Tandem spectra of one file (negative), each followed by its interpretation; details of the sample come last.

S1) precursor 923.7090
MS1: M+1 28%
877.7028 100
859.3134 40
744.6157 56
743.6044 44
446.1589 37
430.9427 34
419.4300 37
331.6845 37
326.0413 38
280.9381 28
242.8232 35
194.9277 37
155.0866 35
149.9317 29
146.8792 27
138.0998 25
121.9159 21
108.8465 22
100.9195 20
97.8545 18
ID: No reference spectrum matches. No confident formula. Precursor loses CH2O2 to 877.7028. RT 12.9 min. Collision energy 35.

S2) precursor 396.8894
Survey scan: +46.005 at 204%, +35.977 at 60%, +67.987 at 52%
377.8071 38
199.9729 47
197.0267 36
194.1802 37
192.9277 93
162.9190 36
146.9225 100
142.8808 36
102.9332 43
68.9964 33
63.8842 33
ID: Likely inorganic or metal-containing ion. Confidence 0.65. RT 11.2 min. Collision energy 35.

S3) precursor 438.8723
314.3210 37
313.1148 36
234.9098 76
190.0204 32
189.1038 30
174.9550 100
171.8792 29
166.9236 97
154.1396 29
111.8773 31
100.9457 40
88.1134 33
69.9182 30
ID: Likely inorganic or metal-containing ion. Confidence 0.65. The spectrum may be mixed. RT 11.7 min. Collision energy 35.

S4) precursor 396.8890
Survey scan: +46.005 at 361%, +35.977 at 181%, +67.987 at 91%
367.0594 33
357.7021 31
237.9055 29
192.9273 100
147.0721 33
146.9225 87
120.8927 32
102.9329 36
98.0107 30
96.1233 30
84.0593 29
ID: Likely inorganic or metal-containing ion. Confidence 0.65. RT 13.9 min. Collision energy 35.

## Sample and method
Organism: Homo sapiens
Mass spectrometer: Obitrap ID-X Tribrid
Method: HILIC, negative ESI, metabolomics
Clinical group: deceased body donor
Decomposition stage: Fresh
Material: tibial bone
Time: 2-10 days (fresh, pre-placement)
Title: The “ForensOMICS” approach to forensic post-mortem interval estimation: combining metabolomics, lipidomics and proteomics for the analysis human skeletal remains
